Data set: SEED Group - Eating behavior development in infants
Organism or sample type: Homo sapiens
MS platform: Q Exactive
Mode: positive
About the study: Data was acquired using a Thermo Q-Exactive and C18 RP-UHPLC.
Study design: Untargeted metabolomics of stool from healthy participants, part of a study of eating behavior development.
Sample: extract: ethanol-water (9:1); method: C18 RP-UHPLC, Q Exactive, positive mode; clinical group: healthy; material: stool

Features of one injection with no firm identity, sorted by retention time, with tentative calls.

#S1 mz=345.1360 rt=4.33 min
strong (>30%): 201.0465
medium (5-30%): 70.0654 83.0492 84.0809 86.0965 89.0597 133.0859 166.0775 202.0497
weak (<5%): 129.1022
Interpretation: [M+H]+ of C19H21ClN2O2; a weak lead is De(carboxymethoxy) cetirizine acetic acid, O=C(O)CN1CCN(C(c2ccccc2)c2ccc(Cl)cc2)CC1 or something close to it.
Possible structures for C19H21ClN2O2 [M+H]+ (probability): De(carboxymethoxy) cetirizine acetic acid, O=C(O)CN1CCN(C(c2ccccc2)c2ccc(Cl)cc2)CC1: 0.41; something else: 0.59

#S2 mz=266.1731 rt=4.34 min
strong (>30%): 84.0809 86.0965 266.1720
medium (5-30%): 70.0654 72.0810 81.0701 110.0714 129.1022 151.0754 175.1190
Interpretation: Best ion formula, uncertain: C13H25NNaO3+. Another ion of the same compound would help confirm this.

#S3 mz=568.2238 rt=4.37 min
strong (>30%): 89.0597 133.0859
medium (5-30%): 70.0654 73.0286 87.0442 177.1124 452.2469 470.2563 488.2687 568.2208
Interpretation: Precursor loses SO3 to 488.2687. Low-mass fragments fit 89.0597 C4H9O2+, 87.0442 C4H7O2+, 73.0286 C3H5O2+, 70.0654 C4H8N+. Formula: undetermined. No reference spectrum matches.
